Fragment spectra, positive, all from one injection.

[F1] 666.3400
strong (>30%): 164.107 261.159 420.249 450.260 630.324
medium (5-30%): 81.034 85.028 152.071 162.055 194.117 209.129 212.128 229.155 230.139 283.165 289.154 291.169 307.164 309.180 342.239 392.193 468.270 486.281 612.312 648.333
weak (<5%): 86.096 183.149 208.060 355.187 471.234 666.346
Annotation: Small ions: 85.028 C4H5O2+. Candidate ion formulas, none certain: C29H52N3O14+ (100% of fragment height). tR 2.2 min.

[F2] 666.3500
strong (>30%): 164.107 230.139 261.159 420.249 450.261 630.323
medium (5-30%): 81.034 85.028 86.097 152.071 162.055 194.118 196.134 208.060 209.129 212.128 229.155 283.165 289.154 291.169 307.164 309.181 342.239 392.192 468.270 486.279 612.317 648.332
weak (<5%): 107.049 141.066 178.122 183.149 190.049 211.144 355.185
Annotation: Losses from the precursor: 3 H2O to 612.317. Small ions: 86.097 C5H12N+, 85.028 C4H5O2+. tR 2.2 min.

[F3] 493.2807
strong (>30%): 493.281 [C28H37N4O4+ (precursor)]
medium (5-30%): 98.096 [C6H12N+] 119.049 [C8H7O+] 120.057 [C8H8O+•] 155.118 [C8H15N2O+] 229.202 [C11H25N4O+] 251.070 [C16H11O3+] 265.086 [C17H13O3+] 450.238 [C26H32N3O4+ loss of C2H5N] 464.254 [C27H34N3O4+ loss of CH3N]
weak (<5%): 84.081 [C5H10N+] 91.054 [C7H7+] 100.076 [C5H10NO+] 112.112 [C7H14N+] 113.071 [C5H9N2O+] 129.139 [C7H17N2+] 169.134 [C9H17N2O+] 212.176 [C11H22N3O+] 214.191 [C11H24N3O+] 253.086 [C16H13O3+] 269.080 [C16H13O4+] 322.143 [C20H20NO3+ loss of C8H17N3O] 348.160 [C22H22NO3+ loss of C6H15N3O] 419.196 [C25H27N2O4+ loss of C3H10N2] 476.254 [C28H34N3O4+ loss of NH3]
Annotation: [M+H]+ of C28H36N4O4; a weak lead is O=C1C2c3cc(ccc3OC2c2ccc(O)cc2)C2CC(O)=NCCCN1CCCCNCCCN2 or something close to it. Likely class: 2-arylbenzofuran flavonoids. tR 2.2 min.
Structure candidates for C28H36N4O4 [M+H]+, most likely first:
  O=C1C2c3cc(ccc3OC2c2ccc(O)cc2)C2CC(O)=NCCCN1CCCCNCCCN2 0.35
  O=C1CC2NCCCNCCCCN(CCCN1)C(=O)C=Cc1ccc(O)c(c1)Oc1ccc2cc1 0.12
  O=C1CC2NCCCNCCCCN(CCCN1)C(=O)C1c3c(cccc32)OC1c1ccc(O)cc1 0.11
  O=C1CC2NCCCCNCCCN(CCCN1)C(=O)C1c3cc2ccc3OC1c1ccc(O)cc1 0.06
  something else 0.36

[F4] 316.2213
strong (>30%): 86.097 [C5H12N+] 157.134 [C8H17N2O+ loss of C7H13NO3]
medium (5-30%): 132.102 [C6H14NO2+ loss of C9H16N2O2] 185.128 [C9H17N2O2+ loss of C6H13NO2]
Annotation: C15H30N3O4+; most likely C15H29N3O4 as [M+H]+. No structure assigned. tR 2.2 min.
Structure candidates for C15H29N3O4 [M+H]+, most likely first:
  Leu-Ala-Leu, CC(C)CC(N)C(=O)NC(C)C(=O)NC(CC(C)C)C(=O)O 0.18
  Ala-Ile-Ile, CCC(C)C(NC(=O)C(NC(=O)C(C)N)C(C)CC)C(=O)O 0.05
  Ile-Ala-Ile, CCC(C)C(N)C(=O)NC(C)C(=O)NC(C(=O)O)C(C)CC 0.05
  Ile-Ala-Leu, CCC(C)C(N)C(=O)NC(C)C(=O)NC(CC(C)C)C(=O)O 0.04
  something else 0.68

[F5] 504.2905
strong (>30%): 164.107 [C10H14NO+] 229.155 [C11H21N2O3+] 230.139 [C11H20NO4+] 261.159 [C15H21N2O2+] 420.249 [C22H34N3O5+ loss of CH8O4] 468.270 [C23H38N3O7+ loss of 2 H2O]
medium (5-30%): 81.034 [C5H5O+] 86.096 [C5H12N+] 152.070 [C8H10NO2+] 194.118 [C11H16NO2+] 196.133 [C11H18NO2+] 209.128 [C11H17N2O2+] 212.128 [C11H18NO3+] 244.129 [C10H18N3O4+] 248.149 [C11H22NO5+] 277.191 [C16H25N2O2+] 283.165 [C14H23N2O4+] 289.154 291.170 307.165 309.180 [C16H25N2O4+ loss of C7H17NO5] 342.239 [C17H32N3O4+ loss of C6H10O5] 355.186 [C17H27N2O6+ loss of C6H15NO3] 450.260 [C23H36N3O6+ loss of 3 H2O] 486.281 [C23H40N3O8+ loss of H2O] 504.290 [C23H42N3O9+ (precursor)]
weak (<5%): 98.096 [C6H12N+] 138.055 [C7H8NO2+] 305.186 337.176
Annotation: Ion formula probably C23H42N3O9+. tR 2.2 min.

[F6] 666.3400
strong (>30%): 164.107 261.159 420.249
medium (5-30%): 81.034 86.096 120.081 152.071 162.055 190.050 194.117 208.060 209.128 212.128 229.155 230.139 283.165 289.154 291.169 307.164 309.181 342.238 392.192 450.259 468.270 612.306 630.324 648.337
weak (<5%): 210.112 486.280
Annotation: Small ions: 120.081 C8H10N+, 86.096 C5H12N+. tR 2.2 min.

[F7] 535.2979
strong (>30%): 86.097 [C5H12N+] 128.107 [C7H14NO+] 144.066 [C6H10NO3+] 147.076 [C5H11N2O3+] 161.092 [C6H13N2O3+] 287.054 [C15H11O6+] 451.254
medium (5-30%): 84.045 [C4H6NO+] 130.050 [C5H8NO3+] 164.107 [C10H14NO+] 179.082 [C9H11N2O2+] 194.118 [C11H16NO2+] 198.112 [C10H16NO3+] 207.076 [C10H11N2O3+] 209.128 [C11H17N2O2+] 212.128 [C11H18NO3+] 219.076 [C11H11N2O3+] 221.129 [C12H17N2O2+] 227.175 [C12H23N2O2+] 230.139 [C11H20NO4+] 237.088 [C11H13N2O4+] 239.139 [C12H19N2O3+] 241.191 [C13H25N2O2+] 242.149 [C11H20N3O3+] 255.097 [C11H15N2O5+] 260.160 [C11H22N3O4+] 263.176 [C15H23N2O2+] 292.166 [C15H22N3O3+] 293.186 [C16H25N2O3+] 311.195 [C16H27N2O4+] 320.160 325.212 [C17H29N2O4+] 332.161 350.170 463.256 481.265 [C23H37N4O7+ loss of 3 H2O]
Annotation: Ion formula probably C23H43N4O10+. tR 2.2 min.

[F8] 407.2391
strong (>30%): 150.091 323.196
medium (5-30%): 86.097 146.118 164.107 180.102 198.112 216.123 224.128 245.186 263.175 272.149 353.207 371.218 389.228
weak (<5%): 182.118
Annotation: Losses from the precursor: 2 H2O to 371.218, 3 H2O to 353.207. Small ions: 86.097 C5H12N+. Candidate ion formulas, none certain: C18H35N2O8+ (94% of fragment height). tR 2.3 min.

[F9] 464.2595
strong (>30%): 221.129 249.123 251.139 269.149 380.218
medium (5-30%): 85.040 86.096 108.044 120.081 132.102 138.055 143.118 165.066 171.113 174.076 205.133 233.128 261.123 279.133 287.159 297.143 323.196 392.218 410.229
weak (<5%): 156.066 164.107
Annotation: Losses from the precursor: 3 H2O to 410.229. Small ions: 120.081 C8H10N+, 86.096 C5H12N+, 85.040 C3H5N2O+. tR 2.3 min.

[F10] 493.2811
strong (>30%): 493.281 [C28H37N4O4+ (precursor)]
medium (5-30%): 98.096 [C6H12N+] 119.049 [C8H7O+] 120.057 [C8H8O+•] 155.118 [C8H15N2O+] 229.202 [C11H25N4O+] 251.070 [C16H11O3+] 265.085 [C17H13O3+] 450.238 [C26H32N3O4+ loss of C2H5N] 464.254 [C27H34N3O4+ loss of CH3N]
weak (<5%): 84.081 [C5H10N+] 91.054 [C7H7+] 100.076 [C5H10NO+] 112.112 [C7H14N+] 113.071 [C5H9N2O+] 129.138 [C7H17N2+] 169.133 [C9H17N2O+] 212.176 [C11H22N3O+] 214.191 [C11H24N3O+] 247.075 [C17H11O2+] 253.086 [C16H13O3+] 269.081 322.143 [C20H20NO3+ loss of C8H17N3O] 348.159 [C22H22NO3+ loss of C6H15N3O] 419.196 [C25H27N2O4+ loss of C3H10N2] 476.254 [C28H34N3O4+ loss of NH3]
Annotation: [M+H]+ of C28H36N4O4; a weak lead is O=C1C2c3cc(ccc3OC2c2ccc(O)cc2)C2CC(O)=NCCCN1CCCCNCCCN2 or something close to it. tR 2.3 min.
Structure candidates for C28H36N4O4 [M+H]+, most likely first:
  O=C1C2c3cc(ccc3OC2c2ccc(O)cc2)C2CC(O)=NCCCN1CCCCNCCCN2 0.35
  O=C1CC2NCCCNCCCCN(CCCN1)C(=O)C=Cc1ccc(O)c(c1)Oc1ccc2cc1 0.12
  O=C1CC2NCCCNCCCCN(CCCN1)C(=O)C1c3c(cccc32)OC1c1ccc(O)cc1 0.11
  O=C1CC2NCCCCNCCCN(CCCN1)C(=O)C1c3cc2ccc3OC1c1ccc(O)cc1 0.06
  something else 0.36

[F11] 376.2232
strong (>30%): 86.096 [C5H12N+] 116.071 [C5H10NO2+] 120.081 [C8H10N+] 233.165 [C14H21N2O+ loss of C6H9NO3]
medium (5-30%): 261.159 [C15H21N2O2+ loss of C5H9NO2] 263.139 [C14H19N2O3+ loss of C6H11NO]
Annotation: [M+H]+ of C20H29N3O4; a weak lead is Leu-Phe-Pro, CC(C)CC(N)C(=O)NC(Cc1ccccc1)C(=O)N1CCCC1C(=O)O or something close to it. tR 2.3 min.
Structure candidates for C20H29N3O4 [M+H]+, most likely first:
  Leu-Phe-Pro, CC(C)CC(N)C(=O)NC(Cc1ccccc1)C(=O)N1CCCC1C(=O)O 0.25
  Ile-Phe-Pro, CCC(C)C(N)C(=O)NC(Cc1ccccc1)C(=O)N1CCCC1C(=O)O 0.09
  Phe-Leu-Pro, CC(C)CC(NC(=O)C(N)Cc1ccccc1)C(=O)N1CCCC1C(=O)O 0.04
  Phe-Ile-Pro, CCC(C)C(NC(=O)C(N)Cc1ccccc1)C(=O)N1CCCC1C(=O)O 0.04
  something else 0.58

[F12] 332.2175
strong (>30%): 86.096 [C5H12N+] 173.128 [C8H17N2O2+ loss of C7H13NO3]
medium (5-30%): 87.055 [C3H7N2O+] 201.123 [C9H17N2O3+ loss of C6H13NO2]
weak (<5%): 128.107 [C7H14NO+] 132.102 [C6H14NO2+]
Annotation: [M+H]+ of C15H29N3O5; a weak lead is Ser-Ile-Leu, CCC(C)C(NC(=O)C(N)CO)C(=O)NC(CC(C)C)C(=O)O or something close to it. tR 2.3 min.
Structure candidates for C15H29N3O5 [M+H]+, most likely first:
  Ser-Ile-Ile, CCC(C)C(NC(=O)C(NC(=O)C(N)CO)C(C)CC)C(=O)O 0.16
  Ser-Ile-Leu, CCC(C)C(NC(=O)C(N)CO)C(=O)NC(CC(C)C)C(=O)O 0.10
  Ser-Leu-Leu, CC(C)CC(NC(=O)C(CC(C)C)NC(=O)C(N)CO)C(=O)O 0.04
  Ser-Leu-Ile, CCC(C)C(NC(=O)C(CC(C)C)NC(=O)C(N)CO)C(=O)O 0.04
  something else 0.66

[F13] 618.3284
strong (>30%): 86.096 [C5H12N+] 120.081 [C8H10N+] 147.076 [C5H11N2O3+] 183.149 [C10H19N2O+] 211.144 [C11H19N2O2+] 215.139 [C10H19N2O3+] 217.134 [C13H17N2O+] 229.155 [C11H21N2O3+] 244.092 [C9H14N3O5+] 245.129 [C14H17N2O2+] 261.120 [C9H17N4O5+] 326.171 505.241 618.326 [C29H44N7O8+ (precursor)]
medium (5-30%): 84.044 [C4H6NO+] 126.055 [C6H8NO2+] 130.050 [C5H8NO3+] 147.044 [C9H7O2+] 150.091 [C9H12NO+] 180.102 [C10H14NO2+] 195.077 [C9H11N2O3+] 220.097 [C12H14NO3+] 221.100 226.083 278.150 [C14H20N3O3+] 306.143 308.159 [C15H22N3O4+] 309.143 [C15H21N2O5+] 336.153 354.166 358.211 359.170 360.156 [C18H22N3O5+] 472.255 [C24H34N5O5+ loss of C5H10N2O3] 488.214 [C23H30N5O7+ loss of C6H14N2O] 601.294
Annotation: Ion formula probably C29H44N7O8+. This scan alone may not settle the call. tR 2.3 min.

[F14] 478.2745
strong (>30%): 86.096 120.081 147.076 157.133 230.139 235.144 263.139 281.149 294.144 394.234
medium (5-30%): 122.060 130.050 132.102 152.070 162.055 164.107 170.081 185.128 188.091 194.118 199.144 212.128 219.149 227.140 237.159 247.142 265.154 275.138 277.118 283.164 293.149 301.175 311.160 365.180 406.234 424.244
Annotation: Losses from the precursor: 3 H2O to 424.244. Small ions: 130.050 C5H8NO3+, 120.081 C8H10N+, 86.096 C5H12N+. tR 2.3 min.

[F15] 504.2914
strong (>30%): 164.107 [C10H14NO+] 230.139 [C11H20NO4+] 261.159 [C15H21N2O2+] 420.249 [C22H34N3O5+ loss of CH8O4] 468.270 [C23H38N3O7+ loss of 2 H2O]
medium (5-30%): 81.034 [C5H5O+] 86.096 [C5H12N+] 152.071 [C8H10NO2+] 162.055 [C9H8NO2+] 194.117 [C11H16NO2+] 212.128 [C11H18NO3+] 229.155 [C11H21N2O3+] 248.149 [C11H22NO5+] 283.165 [C14H23N2O4+] 289.154 291.170 307.164 309.180 [C16H25N2O4+ loss of C7H17NO5] 342.239 [C17H32N3O4+ loss of C6H10O5] 355.186 [C17H27N2O6+ loss of C6H15NO3] 450.260 [C23H36N3O6+ loss of 3 H2O] 486.281 [C23H40N3O8+ loss of H2O] 504.292 [C23H42N3O9+ (precursor)]
weak (<5%): 209.128 [C11H17N2O2+]
Annotation: Ion formula probably C23H42N3O9+. tR 2.3 min.

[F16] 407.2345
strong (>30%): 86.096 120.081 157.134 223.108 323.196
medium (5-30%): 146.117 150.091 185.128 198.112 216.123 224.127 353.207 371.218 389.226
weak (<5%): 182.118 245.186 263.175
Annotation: Small ions: 120.081 C8H10N+, 86.096 C5H12N+. tR 2.3 min.

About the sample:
Organism: Zea mays, Bacillus subtilis
Instrument: Q-Exactive
Preparation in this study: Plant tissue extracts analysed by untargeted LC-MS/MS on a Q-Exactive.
Time: time point T2
Material: seed
Dataset: Corn Time Laps II
Repository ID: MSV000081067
